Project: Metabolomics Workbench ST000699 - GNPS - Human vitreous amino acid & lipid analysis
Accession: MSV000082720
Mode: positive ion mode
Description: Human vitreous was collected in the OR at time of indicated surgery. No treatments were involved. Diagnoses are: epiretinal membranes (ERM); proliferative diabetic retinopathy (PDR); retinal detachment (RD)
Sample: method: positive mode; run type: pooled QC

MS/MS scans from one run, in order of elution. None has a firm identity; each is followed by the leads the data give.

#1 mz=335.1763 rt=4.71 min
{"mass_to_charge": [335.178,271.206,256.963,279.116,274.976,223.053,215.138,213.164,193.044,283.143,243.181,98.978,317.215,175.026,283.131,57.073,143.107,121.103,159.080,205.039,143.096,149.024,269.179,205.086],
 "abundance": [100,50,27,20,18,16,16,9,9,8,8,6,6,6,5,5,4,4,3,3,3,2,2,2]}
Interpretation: Tentative composition C19H28O3P+. May be an in-source fragment.

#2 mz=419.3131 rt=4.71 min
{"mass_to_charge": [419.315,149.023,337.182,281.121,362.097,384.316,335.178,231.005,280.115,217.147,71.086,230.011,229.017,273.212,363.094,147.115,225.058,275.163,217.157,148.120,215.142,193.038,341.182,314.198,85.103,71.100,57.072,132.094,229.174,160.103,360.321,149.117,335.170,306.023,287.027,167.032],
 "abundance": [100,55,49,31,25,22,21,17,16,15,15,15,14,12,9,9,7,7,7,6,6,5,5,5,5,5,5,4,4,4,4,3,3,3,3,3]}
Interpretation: Ion formula C26H43O4+; adduct and structure open. A better scan would help confirm this.

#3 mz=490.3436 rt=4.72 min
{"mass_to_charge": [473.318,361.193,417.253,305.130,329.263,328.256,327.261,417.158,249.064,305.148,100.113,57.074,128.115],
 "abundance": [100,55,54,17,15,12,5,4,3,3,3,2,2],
 "annotation": ["C29H46O3P+ (loss of NH3)","C21H30O3P+ (loss of C8H19N)","","C17H22O3P+ (loss of C12H27N)","","","","","","","","",""]}
Interpretation: Tentative composition C29H49NO3P+. Likely class: Benzene and substituted derivatives. Estimated probability 0.78.
Ranked candidates for C29H45O3P [M+NH4]+: 0.30 bis(2,4-ditert-butylphenyl) methyl phosphite, COP(Oc1ccc(C(C)(C)C)cc1C(C)(C)C)Oc1ccc(C(C)(C)C)cc1C(C)(C)C; 0.11 CC(C)(C)c1ccc(OP(C)(=O)Oc2ccc(C(C)(C)C)cc2C(C)(C)C)c(C(C)(C)C)c1; 0.59 other

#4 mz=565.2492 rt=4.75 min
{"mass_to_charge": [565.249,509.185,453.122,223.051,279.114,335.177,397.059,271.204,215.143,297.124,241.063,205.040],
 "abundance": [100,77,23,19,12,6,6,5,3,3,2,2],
 "annotation": ["precursor","C25H35O7P2+ (loss of C4H8)","C21H27O7P2+ (loss of C8H16)","C11H12O3P+","","","C17H19O7P2+ (loss of C12H24)","","C15H19O+","","",""]}
Interpretation: Tentative composition C29H43O7P2+. Estimated probability 0.58.

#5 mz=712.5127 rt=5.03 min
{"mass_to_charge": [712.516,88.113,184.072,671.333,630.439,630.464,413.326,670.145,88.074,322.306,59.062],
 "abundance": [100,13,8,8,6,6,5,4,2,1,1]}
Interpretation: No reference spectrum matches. No formula scored well. Small ions: 88.113 C5H14N+, 59.062 C2H7N2+.

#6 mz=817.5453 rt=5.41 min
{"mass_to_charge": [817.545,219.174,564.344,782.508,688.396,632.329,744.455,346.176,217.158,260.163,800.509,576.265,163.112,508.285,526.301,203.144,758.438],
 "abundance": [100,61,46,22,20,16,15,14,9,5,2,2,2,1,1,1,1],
 "annotation": ["precursor","","C33H46N3O5+","C48H68N3O6+ (loss of H2O + NH3)","C40H54N3O7+ (loss of C8H19N)","","C44H62N3O7+ (loss of C4H11N)","C18H24N3O4+","","","","","","","","",""]}
Interpretation: C48H73N4O7+; most likely C48H69N3O7 as [M+NH4]+. No structure assigned. Likely class: Benzene and substituted derivatives. Estimated probability 0.74.
Ranked candidates for C48H69N3O7 [M+NH4]+: 0.12 CC(C)(C)c1cc(Cn2c(=O)n(Cc3cc(C(C)(C)C)c(O)c(C(C)(C)C)c3)c(=O)n(C(O)c3cc(C(C)(C)C)c(O)c(C(C)(C)C)c3)c2=O)cc(C(C)(C)C)c1O (in silico); 0.04 CC(C)(C)c1cc(Cn2c(=O)n(Cc3cc(C(C)(C)C)c(O)c(C(C)(C)C)c3)c(=O)n(Cc3cc(C(C)(C)C)c(O)c(C(C)(C)CO)c3)c2=O)cc(C(C)(C)C)c1O (in silico); 0.84 other

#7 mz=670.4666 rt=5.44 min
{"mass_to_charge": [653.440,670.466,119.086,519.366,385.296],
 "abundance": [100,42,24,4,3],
 "annotation": ["C40H61O7+ (loss of NH3)","precursor","C9H11+","C31H51O6+ (loss of C9H13NO)",""]}
Interpretation: C40H64NO7+; most likely C40H60O7 as [M+NH4]+. No structure assigned. Estimated probability 0.79.
Ranked candidates for C40H60O7 [M+NH4]+: 0.30 CCCCCCCCCCCCCCCCCC(=O)OCC(O)C1OC(c2ccc(C)cc2)OC2COC(c3ccc(C)cc3)OC21; 0.03 CCCCCCCCCCCCCCCCCC(=O)OCC(O)C1OC(c2ccc(C)c(C)c2)OC2COC(c3ccccc3)OC21 (in silico); 0.03 CCCCCCCCCCCCCCCC(=O)OCC(O)C1OC(c2ccc(CC)cc2)OC2COC(c3ccc(CC)cc3)OC21 (in silico); 0.64 other

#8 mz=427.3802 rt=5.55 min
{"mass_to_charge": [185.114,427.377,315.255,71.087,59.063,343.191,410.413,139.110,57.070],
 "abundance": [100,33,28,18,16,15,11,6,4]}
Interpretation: Tentative composition C26H51O4+. A better scan would help confirm this.

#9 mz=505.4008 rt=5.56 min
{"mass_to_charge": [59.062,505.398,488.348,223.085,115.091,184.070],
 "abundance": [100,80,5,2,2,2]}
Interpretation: Tentative composition C30H53N2O4+. This ion alone may not settle the call.

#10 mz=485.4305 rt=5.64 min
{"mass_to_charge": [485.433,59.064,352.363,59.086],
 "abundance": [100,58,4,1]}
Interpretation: Ion formula C28H57N2O4+; adduct and structure open. This ion alone may not settle the call.

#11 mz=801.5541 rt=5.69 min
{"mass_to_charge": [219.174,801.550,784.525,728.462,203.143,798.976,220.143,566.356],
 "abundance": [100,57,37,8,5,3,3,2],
 "annotation": ["C15H23O+","precursor","C48H70N3O6+ (loss of NH3)","C44H62N3O6+ (loss of C4H11N)","C14H19O+","","",""]}
Interpretation: Tentatively Irganox 3114, CC(C)(C)c1cc(Cn2c(=O)n(Cc3cc(C(C)(C)C)c(O)c(C(C)(C)C)c3)c(=O)n(Cc3cc(C(C)(C)C)c(O)c(C(C)(C)C)c3)c2=O)cc(C(C)(C)C)c1O (C48H69N3O6, [M+NH4]+). Likely class: Benzene and substituted derivatives. Estimated probability 0.66.
Ranked candidates for C48H69N3O6 [M+NH4]+: 0.66 Irganox 3114, CC(C)(C)c1cc(Cn2c(=O)n(Cc3cc(C(C)(C)C)c(O)c(C(C)(C)C)c3)c(=O)n(Cc3cc(C(C)(C)C)c(O)c(C(C)(C)C)c3)c2=O)cc(C(C)(C)C)c1O; 0.34 other

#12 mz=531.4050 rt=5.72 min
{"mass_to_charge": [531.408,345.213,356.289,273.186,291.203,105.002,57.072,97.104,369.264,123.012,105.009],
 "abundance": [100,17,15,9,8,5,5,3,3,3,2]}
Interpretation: Ion formula C30H59O5S+; adduct and structure open. A better scan would help confirm this.

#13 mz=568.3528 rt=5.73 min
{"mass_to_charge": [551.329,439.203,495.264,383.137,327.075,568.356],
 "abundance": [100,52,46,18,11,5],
 "annotation": ["C34H48O4P+ (loss of NH3)","C26H32O4P+ (loss of C8H19N)","C30H40O4P+ (loss of C4H11N)","","","precursor"]}
Interpretation: C34H51NO4P+; most likely C34H47O4P as [M+NH4]+. No structure assigned. Estimated probability 0.90.
Ranked candidates for C34H47O4P [M+NH4]+: 0.22 bis(2,4-ditert-butylphenyl) phenyl phosphate, CC(C)(C)c1ccc(OP(=O)(Oc2ccccc2)Oc2ccc(C(C)(C)C)cc2C(C)(C)C)c(C(C)(C)C)c1; 0.12 CC(C)(C)c1ccc(OP(=O)(Oc2ccc(C(C)(C)C)cc2)Oc2ccc(C(C)(C)C)cc2C(C)(C)C)cc1 (in silico); 0.66 other

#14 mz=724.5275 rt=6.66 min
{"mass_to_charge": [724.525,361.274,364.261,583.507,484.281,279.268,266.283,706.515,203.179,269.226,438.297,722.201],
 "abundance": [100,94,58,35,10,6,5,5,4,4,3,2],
 "annotation": ["precursor","C23H37O3+","C18H39NO4P+","C39H67O3+ (loss of C2H8NO4P)","C25H43NO6P+","C19H35O+","C18H36N+","C41H73NO6P+ (loss of H2O)","C15H23+","C20H29+","",""]}
Interpretation: A weak lead: PE O-36:5, C41H74NO7P, [M+H]+. Estimated probability 0.59.

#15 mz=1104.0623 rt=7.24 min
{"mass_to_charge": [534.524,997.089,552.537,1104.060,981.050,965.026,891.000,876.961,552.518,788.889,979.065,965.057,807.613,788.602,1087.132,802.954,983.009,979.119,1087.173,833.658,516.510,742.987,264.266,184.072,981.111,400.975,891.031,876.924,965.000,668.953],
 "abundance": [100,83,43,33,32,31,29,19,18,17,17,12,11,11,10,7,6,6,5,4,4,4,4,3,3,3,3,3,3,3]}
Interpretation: Tentative composition C70H139N2O6+. A better scan would help confirm this.

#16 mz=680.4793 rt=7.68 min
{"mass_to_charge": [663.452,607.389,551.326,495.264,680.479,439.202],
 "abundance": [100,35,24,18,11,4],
 "annotation": ["C42H64O4P+ (loss of NH3)","C38H56O4P+ (loss of C4H11N)","C34H48O4P+ (loss of C8H19N)","C30H40O4P+ (loss of C12H27N)","precursor","C26H32O4P+"]}
Interpretation: Likely Tris(2,4-di-tert-butylphenyl)phosphate, CC(C)(C)c1ccc(OP(=O)(Oc2ccc(C(C)(C)C)cc2C(C)(C)C)Oc2ccc(C(C)(C)C)cc2C(C)(C)C)c(C(C)(C)C)c1 or a close isomer (C42H63O4P, [M+NH4]+). Likely class: Organic phosphoric acids and derivatives. Estimated probability 0.78.
Ranked candidates for C42H63O4P [M+NH4]+: 0.49 Tris(2,4-di-tert-butylphenyl)phosphate, CC(C)(C)c1ccc(OP(=O)(Oc2ccc(C(C)(C)C)cc2C(C)(C)C)Oc2ccc(C(C)(C)C)cc2C(C)(C)C)c(C(C)(C)C)c1; 0.04 tris(3,5-ditert-butylphenyl) phosphate, CC(C)(C)c1cc(OP(=O)(Oc2cc(C(C)(C)C)cc(C(C)(C)C)c2)Oc2cc(C(C)(C)C)cc(C(C)(C)C)c2)cc(C(C)(C)C)c1; 0.47 other
